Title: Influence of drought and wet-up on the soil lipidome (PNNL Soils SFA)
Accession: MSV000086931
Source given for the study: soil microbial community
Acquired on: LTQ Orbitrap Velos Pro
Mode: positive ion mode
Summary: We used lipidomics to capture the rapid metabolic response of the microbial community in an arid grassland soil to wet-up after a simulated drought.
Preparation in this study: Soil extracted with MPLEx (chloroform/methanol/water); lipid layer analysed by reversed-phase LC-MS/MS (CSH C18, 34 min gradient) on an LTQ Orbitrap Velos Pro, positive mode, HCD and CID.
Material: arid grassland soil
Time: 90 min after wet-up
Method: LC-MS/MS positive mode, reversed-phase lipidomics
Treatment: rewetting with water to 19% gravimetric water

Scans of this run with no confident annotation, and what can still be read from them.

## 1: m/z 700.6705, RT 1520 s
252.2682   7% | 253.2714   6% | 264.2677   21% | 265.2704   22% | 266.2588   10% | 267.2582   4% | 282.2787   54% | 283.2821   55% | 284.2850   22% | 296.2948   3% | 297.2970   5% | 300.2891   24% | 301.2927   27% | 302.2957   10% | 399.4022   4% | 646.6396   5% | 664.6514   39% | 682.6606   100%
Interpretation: Ion formula probably C43H88NO5+. What was isolated is the M+2 isotope of that ion.

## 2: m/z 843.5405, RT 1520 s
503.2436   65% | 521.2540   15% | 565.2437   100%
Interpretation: Ion formula probably C53H71N4O5+.
Peak formulas, by exact mass: 565.2437: C33H33N4O5+; 521.2540: C32H33N4O3+; 503.2436: C32H31N4O2+

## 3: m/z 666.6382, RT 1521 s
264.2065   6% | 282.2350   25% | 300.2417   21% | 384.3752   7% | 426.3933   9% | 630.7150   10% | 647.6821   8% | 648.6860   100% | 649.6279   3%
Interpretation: Ion formula probably C42H84NO4+. This scan alone may not settle the call. Much of the strong signal is not assigned to this ion.

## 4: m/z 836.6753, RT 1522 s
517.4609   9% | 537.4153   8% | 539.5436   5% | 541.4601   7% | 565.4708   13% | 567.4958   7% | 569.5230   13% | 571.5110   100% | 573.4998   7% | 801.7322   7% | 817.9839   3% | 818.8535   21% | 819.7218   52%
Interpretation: Composition C53H90NO6+; not identified further. Class: Glycerolipids. This scan alone may not settle the call.
Peak formulas, by exact mass: 573.4998: C41H65O+; 571.5110: C41H65N+•; 567.4958: C35H67O5+; 565.4708: C34H63NO5+•; 541.4601: C36H61O3+; 537.4153: C32H57O6+; 517.4609: C34H61O3+

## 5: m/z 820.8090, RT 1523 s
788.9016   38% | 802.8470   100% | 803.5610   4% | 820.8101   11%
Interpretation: Composition C53H106NO4+; not identified further. This scan alone may not settle the call. Much of the strong signal is not assigned to this ion.

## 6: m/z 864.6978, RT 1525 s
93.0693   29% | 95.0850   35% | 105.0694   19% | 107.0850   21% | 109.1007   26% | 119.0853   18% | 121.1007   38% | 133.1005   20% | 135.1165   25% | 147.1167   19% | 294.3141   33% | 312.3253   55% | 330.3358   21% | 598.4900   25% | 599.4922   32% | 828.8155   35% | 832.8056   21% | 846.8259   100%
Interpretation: Ion formula probably C55H92NO6+. What was isolated is the M+2 isotope of that ion.

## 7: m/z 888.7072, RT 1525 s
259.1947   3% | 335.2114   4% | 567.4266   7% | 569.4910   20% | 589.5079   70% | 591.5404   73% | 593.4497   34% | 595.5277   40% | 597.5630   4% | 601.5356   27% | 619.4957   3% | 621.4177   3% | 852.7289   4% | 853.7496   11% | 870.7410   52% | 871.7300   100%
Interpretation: Composition C57H94NO6+; not identified further. This scan alone may not settle the call.

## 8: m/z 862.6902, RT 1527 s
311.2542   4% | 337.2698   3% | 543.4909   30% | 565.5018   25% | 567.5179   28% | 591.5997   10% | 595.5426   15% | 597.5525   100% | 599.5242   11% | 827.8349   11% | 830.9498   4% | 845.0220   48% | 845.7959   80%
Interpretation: Ion formula probably C55H92NO6+.

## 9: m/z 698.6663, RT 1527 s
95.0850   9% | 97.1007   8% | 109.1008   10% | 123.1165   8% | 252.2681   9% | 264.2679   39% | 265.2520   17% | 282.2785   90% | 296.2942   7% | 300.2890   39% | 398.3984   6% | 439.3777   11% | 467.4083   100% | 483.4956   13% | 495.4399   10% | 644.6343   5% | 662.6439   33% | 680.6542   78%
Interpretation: Composition C43H88NO5+; not identified further.
Peak formulas, by exact mass: 680.6542: C43H86NO4+; 662.6439: C43H84NO3+; 644.6343: C43H82NO2+; 398.3984: C25H52NO2+; 300.2890: C18H38NO2+; 296.2942: C19H38NO+; 282.2785: C18H36NO+; 265.2520: C18H33O+; 264.2679: C18H34N+; 252.2681: C17H34N+; 123.1165: C9H15+; 109.1008: C8H13+; 97.1007: C7H13+; 95.0850: C7H11+

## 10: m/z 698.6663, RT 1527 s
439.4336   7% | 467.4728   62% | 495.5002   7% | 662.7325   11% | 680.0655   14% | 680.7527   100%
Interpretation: Composition C43H88NO5+; not identified further. This scan alone may not settle the call. Much of the strong signal is not assigned to this ion.

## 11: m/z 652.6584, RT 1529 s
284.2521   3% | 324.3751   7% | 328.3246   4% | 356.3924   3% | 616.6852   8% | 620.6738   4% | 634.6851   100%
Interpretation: Composition C42H86NO3+; not identified further. This scan alone may not settle the call. Much of the strong signal is not assigned to this ion.

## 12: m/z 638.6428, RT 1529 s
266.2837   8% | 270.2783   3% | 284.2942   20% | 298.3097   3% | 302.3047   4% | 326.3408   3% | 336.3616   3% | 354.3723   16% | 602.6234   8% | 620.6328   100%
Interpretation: Likely the lipid Cer 41:0;O2 (C41H83NO3, [M+H]+).
Peak formulas, by exact mass: 620.6328: C41H82NO2+; 602.6234: C41H80NO+; 354.3723: C23H48NO+; 284.2942: C18H38NO+; 266.2837: C18H36N+

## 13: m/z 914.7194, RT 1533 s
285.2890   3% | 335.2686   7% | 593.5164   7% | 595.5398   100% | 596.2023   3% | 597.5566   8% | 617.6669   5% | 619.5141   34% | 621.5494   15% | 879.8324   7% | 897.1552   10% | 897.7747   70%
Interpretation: Composition C59H96NO6+; not identified further. This scan alone may not settle the call.

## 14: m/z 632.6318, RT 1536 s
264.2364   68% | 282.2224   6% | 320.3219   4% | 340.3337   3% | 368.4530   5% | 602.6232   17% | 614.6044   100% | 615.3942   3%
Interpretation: Likely inorganic or metal-containing ion.

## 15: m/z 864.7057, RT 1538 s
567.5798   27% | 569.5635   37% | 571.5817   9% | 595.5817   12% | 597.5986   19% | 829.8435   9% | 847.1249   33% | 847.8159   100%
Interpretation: Ion formula probably C55H94NO6+. Much of the strong signal is not assigned to this ion.

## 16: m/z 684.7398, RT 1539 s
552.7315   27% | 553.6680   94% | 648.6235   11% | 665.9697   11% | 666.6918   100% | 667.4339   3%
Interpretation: Likely inorganic or metal-containing ion.

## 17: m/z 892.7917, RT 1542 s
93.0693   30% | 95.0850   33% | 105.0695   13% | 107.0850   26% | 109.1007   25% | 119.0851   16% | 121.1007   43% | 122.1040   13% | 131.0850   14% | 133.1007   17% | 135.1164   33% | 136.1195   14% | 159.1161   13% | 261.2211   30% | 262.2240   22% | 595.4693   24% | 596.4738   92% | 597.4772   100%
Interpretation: Small ions: 159.1161 C12H15+, 135.1164 C10H15+, 133.1007 C10H13+, 131.0850 C10H11+, 121.1007 C9H13+, 119.0851 C9H11+, 109.1007 C8H13+, 107.0850 C8H11+, 105.0695 C8H9+, 95.0850 C7H11+, 93.0693 C7H9+.

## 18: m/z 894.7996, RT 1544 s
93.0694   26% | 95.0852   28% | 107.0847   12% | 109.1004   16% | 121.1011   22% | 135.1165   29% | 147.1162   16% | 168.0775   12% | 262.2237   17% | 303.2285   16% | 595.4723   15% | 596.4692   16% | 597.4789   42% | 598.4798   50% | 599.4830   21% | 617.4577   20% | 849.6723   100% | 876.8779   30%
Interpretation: Small ions: 147.1162 C11H15+, 135.1165 C10H15+, 121.1011 C9H13+, 109.1004 C8H13+, 107.0847 C8H11+, 95.0852 C7H11+, 93.0694 C7H9+.

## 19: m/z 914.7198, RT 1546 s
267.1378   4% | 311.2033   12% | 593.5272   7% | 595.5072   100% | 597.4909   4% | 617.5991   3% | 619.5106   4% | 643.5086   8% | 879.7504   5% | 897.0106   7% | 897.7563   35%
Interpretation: Ion formula probably C59H96NO6+.
Peak formulas, by exact mass: 643.5086: C44H67O3+; 595.5072: C40H67O3+; 593.5272: C41H69O2+

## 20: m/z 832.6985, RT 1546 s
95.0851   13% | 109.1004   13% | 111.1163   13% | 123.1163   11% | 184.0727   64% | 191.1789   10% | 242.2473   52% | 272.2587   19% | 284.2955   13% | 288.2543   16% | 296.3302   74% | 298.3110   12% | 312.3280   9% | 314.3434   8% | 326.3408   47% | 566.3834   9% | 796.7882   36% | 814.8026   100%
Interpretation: Small ions: 123.1163 C9H15+, 111.1163 C8H15+, 109.1004 C8H13+, 95.0851 C7H11+.

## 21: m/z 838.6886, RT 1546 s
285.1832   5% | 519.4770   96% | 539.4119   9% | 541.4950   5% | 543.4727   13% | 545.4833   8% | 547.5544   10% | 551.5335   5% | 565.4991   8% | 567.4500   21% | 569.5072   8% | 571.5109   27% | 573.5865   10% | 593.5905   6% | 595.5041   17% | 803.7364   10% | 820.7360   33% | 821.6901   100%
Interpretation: Ion formula probably C53H92NO6+.
Peak formulas, by exact mass: 821.6901: C53H91NO5+•; 571.5109: C41H65N+•; 567.4500: C33H61NO6+•; 541.4950: C37H65O2+; 519.4770: C34H63O3+; 285.1832: C19H25O2+

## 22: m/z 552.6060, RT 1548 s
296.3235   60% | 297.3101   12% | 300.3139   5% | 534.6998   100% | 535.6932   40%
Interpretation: Ion formula probably C37H78NO+. This scan alone may not settle the call.

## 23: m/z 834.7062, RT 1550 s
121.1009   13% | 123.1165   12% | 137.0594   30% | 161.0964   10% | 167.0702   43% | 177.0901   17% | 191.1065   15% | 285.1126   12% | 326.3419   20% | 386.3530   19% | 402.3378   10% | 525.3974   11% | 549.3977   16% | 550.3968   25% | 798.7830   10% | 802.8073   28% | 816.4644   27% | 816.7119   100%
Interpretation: Small ions: 167.0702 C9H11O3+, 123.1165 C9H15+, 121.1009 C9H13+.

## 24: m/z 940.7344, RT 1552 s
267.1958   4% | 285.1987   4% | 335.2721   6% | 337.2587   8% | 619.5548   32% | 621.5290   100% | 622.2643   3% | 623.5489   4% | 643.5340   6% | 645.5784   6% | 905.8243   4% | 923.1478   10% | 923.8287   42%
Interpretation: Ion formula probably C61H98NO6+. This scan alone may not settle the call.
Peak formulas, by exact mass: 645.5784: C42H77O4+; 621.5290: C38H71NO5+•; 337.2587: C17H37O6+; 335.2721: C25H35+

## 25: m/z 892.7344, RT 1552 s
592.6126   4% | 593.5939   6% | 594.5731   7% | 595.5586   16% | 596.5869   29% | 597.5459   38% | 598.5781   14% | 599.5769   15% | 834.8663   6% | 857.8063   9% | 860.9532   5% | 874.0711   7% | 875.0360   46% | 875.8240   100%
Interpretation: Ion formula probably C57H98NO6+.
